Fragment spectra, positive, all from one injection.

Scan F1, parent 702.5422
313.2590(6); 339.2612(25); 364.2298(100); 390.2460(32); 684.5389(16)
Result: Best ion formula, uncertain: C39H77NO7P+. A better scan would help confirm this. RT 1309 s.

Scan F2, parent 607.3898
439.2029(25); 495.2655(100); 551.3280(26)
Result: Mass differences fit C4H8 to 551.3280. Peaks explained: 551.3280 C34H48O4P+, 495.2655 C30H40O4P+, 439.2029 C26H32O4P+. Likely formula C38H55O4P ([M+H]+, ion C38H56O4P+). Class: Organic phosphoric acids and derivatives. Estimated probability 0.88. RT 1273 s.
Ranked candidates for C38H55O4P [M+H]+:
CC(C)(C)c1ccc(OP(=O)(Oc2ccc(C(C)(C)C)cc2C(C)(C)C)Oc2ccc(C(C)(C)C)cc2C(C)(C)C)cc1 (in silico), p=16%
(2-tert-butylphenyl) bis(2,4-ditert-butylphenyl) phosphate, CC(C)(C)c1ccc(OP(=O)(Oc2ccccc2C(C)(C)C)Oc2ccc(C(C)(C)C)cc2C(C)(C)C)c(C(C)(C)C)c1, p=4%
something else, p=80%

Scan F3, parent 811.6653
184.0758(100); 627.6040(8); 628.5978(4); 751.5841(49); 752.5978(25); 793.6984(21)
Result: A weak lead: SM 42:3;O2, C47H91N2O6P, [M+H]+. A better scan would help confirm this. Estimated probability 0.60. RT 1332 s.

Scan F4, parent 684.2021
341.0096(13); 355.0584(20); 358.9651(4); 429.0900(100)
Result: Likely siloxane background ion. A better scan would help confirm this. Estimated probability 0.93. RT 1305 s.

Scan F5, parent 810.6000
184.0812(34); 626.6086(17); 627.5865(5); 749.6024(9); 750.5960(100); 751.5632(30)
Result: Best ion formula, uncertain: C46H85NO8P+. RT 1269 s.

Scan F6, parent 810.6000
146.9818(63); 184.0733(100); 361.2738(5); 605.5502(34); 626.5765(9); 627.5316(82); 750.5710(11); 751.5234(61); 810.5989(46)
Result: Best ion formula, uncertain: C44H86NNaO8P+. A better scan would help confirm this. Estimated probability 0.87. RT 1322 s.

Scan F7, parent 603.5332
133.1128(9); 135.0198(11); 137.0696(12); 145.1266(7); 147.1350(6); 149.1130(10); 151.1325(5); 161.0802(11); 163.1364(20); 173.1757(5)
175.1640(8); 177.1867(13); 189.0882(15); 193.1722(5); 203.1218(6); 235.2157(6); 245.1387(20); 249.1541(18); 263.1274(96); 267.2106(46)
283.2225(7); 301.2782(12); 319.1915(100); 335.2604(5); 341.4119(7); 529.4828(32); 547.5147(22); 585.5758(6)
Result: Composition C39H71O4+; not identified further. A better scan would help confirm this. RT 1282 s.

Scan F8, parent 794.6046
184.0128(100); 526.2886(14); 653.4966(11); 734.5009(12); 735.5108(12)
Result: Best ion formula, uncertain: C46H85NO7P+. Class: Glycerophospholipids. A better scan would help confirm this. Estimated probability 0.80. RT 1300 s.

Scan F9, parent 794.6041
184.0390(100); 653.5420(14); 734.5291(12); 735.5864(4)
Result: Likely formula C46H84NO7P ([M+H]+, ion C46H85NO7P+). A better scan would help confirm this. Estimated probability 0.72. RT 1252 s.

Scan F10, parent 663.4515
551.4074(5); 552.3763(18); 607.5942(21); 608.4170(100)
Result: Composition C42H64O4P+; not identified further. A better scan would help confirm this. RT 1271 s.

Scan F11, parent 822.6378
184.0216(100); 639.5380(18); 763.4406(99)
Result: Best ion formula, uncertain: C48H89NO7P+. A better scan would help confirm this. Some main peaks are unassigned, so the spectrum may be mixed. RT 1307 s.

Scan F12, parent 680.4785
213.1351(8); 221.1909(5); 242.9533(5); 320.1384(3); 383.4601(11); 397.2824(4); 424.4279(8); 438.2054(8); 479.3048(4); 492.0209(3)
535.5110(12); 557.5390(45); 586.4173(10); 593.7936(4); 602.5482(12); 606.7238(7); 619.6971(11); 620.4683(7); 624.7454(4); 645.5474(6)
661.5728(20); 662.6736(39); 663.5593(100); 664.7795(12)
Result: Best ion formula, uncertain: C42H67NO4P+. Another ion of the same compound would help confirm this. Some main peaks are unassigned, so the spectrum may be mixed. RT 1274 s.

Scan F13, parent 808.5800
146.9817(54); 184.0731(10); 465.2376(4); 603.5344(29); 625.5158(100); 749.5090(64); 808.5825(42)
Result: Mass differences fit C3H9N to 749.5090. Main product ions: 749.5090 C41H75NaO8P+, 603.5344 C39H71O4+, 146.9817 C2H5NaO4P+. Best ion formula, uncertain: C44H84NNaO8P+. Estimated probability 0.64. RT 1268 s.

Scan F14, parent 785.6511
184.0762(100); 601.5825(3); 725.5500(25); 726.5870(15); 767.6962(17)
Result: Likely the lipid SM 40:2;O2 (C45H89N2O6P, [M+H]+). Estimated probability 0.84. RT 1321 s.

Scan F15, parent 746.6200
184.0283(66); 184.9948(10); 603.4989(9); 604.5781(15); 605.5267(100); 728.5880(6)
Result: Best ion formula, uncertain: C42H86N2O6P+. The selected precursor is its M+1 isotope peak. Estimated probability 0.59. RT 1282 s.

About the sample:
Sample origin: Homo sapiens
MS platform: LTQ Velos ETD
Clinical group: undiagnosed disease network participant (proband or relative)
Material: blood plasma
Method: LC-MS/MS lipidomics positive mode
Study: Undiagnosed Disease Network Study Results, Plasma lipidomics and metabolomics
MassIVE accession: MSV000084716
